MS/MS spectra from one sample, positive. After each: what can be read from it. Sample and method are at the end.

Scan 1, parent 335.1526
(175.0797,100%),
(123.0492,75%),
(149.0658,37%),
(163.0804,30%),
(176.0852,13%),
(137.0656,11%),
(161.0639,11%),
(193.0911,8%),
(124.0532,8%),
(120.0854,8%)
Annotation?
Likely formula C18H22O6 ([M+H]+, ion C18H23O6+). Much of the strong signal is not assigned to this ion. RT = 3.1 min

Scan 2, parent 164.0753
(164.0758,100%) [precursor],
(122.0648,88%) [C4H12NOS+ (C2H2O lost)],
(118.0705,39%) [C5H12NS+ (CH2O2 lost)],
(146.0651,31%) [C6H12NOS+ (H2O lost)],
(116.0541,28%) [C5H10NS+ (CH4O2 lost)],
(104.0551,27%),
(94.0705,24%),
(91.0597,23%),
(162.0601,23%),
(144.0489,21%)
What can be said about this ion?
Best ion formula, uncertain: C6H14NO2S+. This scan alone may not settle the call. (p = 0.73). RT = 3.2 min

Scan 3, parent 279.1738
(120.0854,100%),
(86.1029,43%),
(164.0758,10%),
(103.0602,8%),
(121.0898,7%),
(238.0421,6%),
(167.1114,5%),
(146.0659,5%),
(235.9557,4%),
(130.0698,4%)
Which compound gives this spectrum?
Best ion formula, uncertain: C15H23N2O3+. This scan alone may not settle the call. Much of the strong signal is not assigned to this ion. RT = 3.2 min

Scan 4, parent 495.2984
(495.2989,100%) [precursor],
(466.2725,28%) [C27H36N3O4+ (CH3N lost)],
(478.2724,13%) [C28H36N3O4+ (NH3 lost)],
(421.2150,12%) [C25H29N2O4+ (C3H10N2 lost)],
(155.1228,11%),
(467.2752,10%),
(452.2574,9%) [C26H34N3O4+ (C2H5N lost)],
(225.0948,9%),
(112.1175,8%),
(350.1781,5%) [C22H24NO3+]
Annotation?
Likely formula C28H38N4O4 ([M+H]+, ion C28H39N4O4+). Class: Macrolactams. (p = 0.77). RT = 3.2 min.
Chance of each structure for C28H38N4O4 [M+H]+: 0.17 O=C1CC2NCCCNCCCCN(CCCN1)C(=O)CCc1ccc(O)c(c1)Oc1ccc2cc1 (in silico); 0.83 none of these

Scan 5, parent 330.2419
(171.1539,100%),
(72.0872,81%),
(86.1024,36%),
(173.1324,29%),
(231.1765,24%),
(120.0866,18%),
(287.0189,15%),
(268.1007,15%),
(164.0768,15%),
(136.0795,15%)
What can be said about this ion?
Best ion formula, uncertain: C16H32N3O4+. Much of the strong signal is not assigned to this ion. RT = 3.2 min

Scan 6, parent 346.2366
(187.1489,100%) [C14H19+],
(86.1021,28%),
(101.0763,15%),
(142.1285,12%),
(143.1239,11%),
(240.1054,10%),
(188.1513,10%),
(287.0194,9%),
(84.0862,9%),
(169.1361,7%) [C9H17N2O+]
What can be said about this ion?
Likely formula C16H31N3O5 ([M+H]+, ion C16H32N3O5+). This scan alone may not settle the call. (p = 0.73). RT = 3.3 min

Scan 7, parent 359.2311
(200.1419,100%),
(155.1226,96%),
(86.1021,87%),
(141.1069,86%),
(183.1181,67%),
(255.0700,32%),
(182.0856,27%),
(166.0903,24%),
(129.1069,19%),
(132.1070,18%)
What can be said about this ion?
Best ion formula, uncertain: C16H31N4O5+. This scan alone may not settle the call. Much of the strong signal is not assigned to this ion. RT = 3.3 min

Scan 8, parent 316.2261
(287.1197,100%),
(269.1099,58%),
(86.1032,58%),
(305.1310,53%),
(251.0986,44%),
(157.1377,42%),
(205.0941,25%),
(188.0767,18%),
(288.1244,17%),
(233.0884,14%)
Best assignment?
Best ion formula, uncertain: C15H30N3O4+. This scan alone may not settle the call. Much of the strong signal is not assigned to this ion. RT = 3.3 min

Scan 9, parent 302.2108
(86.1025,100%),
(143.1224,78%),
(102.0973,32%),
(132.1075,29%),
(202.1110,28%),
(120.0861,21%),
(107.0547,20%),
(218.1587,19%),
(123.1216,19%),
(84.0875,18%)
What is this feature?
Best ion formula, uncertain: C14H28N3O4+. This scan alone may not settle the call. Much of the strong signal is not assigned to this ion. RT = 3.3 min

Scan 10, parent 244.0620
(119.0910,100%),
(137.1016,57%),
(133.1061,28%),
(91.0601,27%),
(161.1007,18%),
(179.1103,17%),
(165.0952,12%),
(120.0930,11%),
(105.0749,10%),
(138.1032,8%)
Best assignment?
Best ion formula, uncertain: C8H15NNaO4S+. Another ion of the same compound would help confirm this. Much of the strong signal is not assigned to this ion. RT = 3.4 min

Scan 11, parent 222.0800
(162.0597,100%) [C6H12NO2S+ (C2H4O2 lost)],
(144.0494,18%) [C6H10NOS+ (C2H6O3 lost)],
(134.0653,11%) [C5H12NOS+ (C3H4O3 lost)],
(107.0546,9%) [C4H11OS+],
(148.0441,7%) [C5H10NO2S+ (C3H6O2 lost)],
(116.0552,7%),
(163.0629,7%)
Which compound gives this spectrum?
Likely formula C8H15NO4S ([M+H]+, ion C8H16NO4S+). (p = 0.80). RT = 3.4 min

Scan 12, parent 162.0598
(162.0596,100%) [precursor],
(116.0546,61%) [C5H10NS+ (CH2O2 lost)],
(144.0486,32%) [C6H10NOS+ (H2O lost)],
(89.0444,18%),
(143.0781,13%),
(130.0715,10%),
(117.0604,9%),
(118.0714,7%),
(145.0542,7%),
(142.0696,6%)
What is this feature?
Likely formula C6H11NO2S ([M+H]+, ion C6H12NO2S+). This scan alone may not settle the call. (p = 0.80). RT = 3.4 min

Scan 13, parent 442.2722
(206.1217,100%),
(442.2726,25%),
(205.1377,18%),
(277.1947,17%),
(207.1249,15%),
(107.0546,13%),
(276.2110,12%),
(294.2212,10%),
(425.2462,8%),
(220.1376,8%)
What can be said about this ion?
Best ion formula, uncertain: C25H36N3O4+. This scan alone may not settle the call. Much of the strong signal is not assigned to this ion. RT = 3.4 min

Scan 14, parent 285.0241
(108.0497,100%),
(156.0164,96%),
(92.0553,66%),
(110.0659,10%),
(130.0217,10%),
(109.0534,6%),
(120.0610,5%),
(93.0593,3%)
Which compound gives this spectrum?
[M+H]+ of C10H9ClN4O2S, probably Sulfachloropyridazine, Nc1ccc(S(=O)(=O)Nc2ccc(Cl)nn2)cc1. Much of the strong signal is not assigned to this ion. RT = 3.4 min

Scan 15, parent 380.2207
(187.1487,100%) [C14H19+],
(86.1024,17%),
(142.1277,17%),
(188.1523,10%),
(143.1234,9%),
(101.0769,8%),
(120.0857,8%),
(166.0914,4%),
(74.0661,3%),
(215.1447,3%)
Best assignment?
Likely formula C19H29N3O5 ([M+H]+, ion C19H30N3O5+). Class: Polypeptides. (p = 0.92). RT = 3.4 min.
Chance of each structure for C19H29N3O5 [M+H]+: 0.12 Thr-Leu-Phe, CC(C)CC(NC(=O)C(N)C(C)O)C(=O)NC(Cc1ccccc1)C(=O)O; 0.11 Thr-Ile-Phe, CCC(C)C(NC(=O)C(N)C(C)O)C(=O)NC(Cc1ccccc1)C(=O)O; 0.77 none of these

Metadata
Sample origin: Mus musculus
Instrument: impact
Preparation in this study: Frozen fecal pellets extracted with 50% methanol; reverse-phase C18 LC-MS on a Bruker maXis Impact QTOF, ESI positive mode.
Time: day 90 post-infection
Method: LC-MS C18 positive ESI, maXis Impact
Treatment: Trypanosoma cruzi infection (CL+Luc)
Latitude and longitude as deposited: 32.84 N, 117.26 W
Extract: 50% methanol
Material: feces
Infection phase: post
Health: Chagas disease (infected)
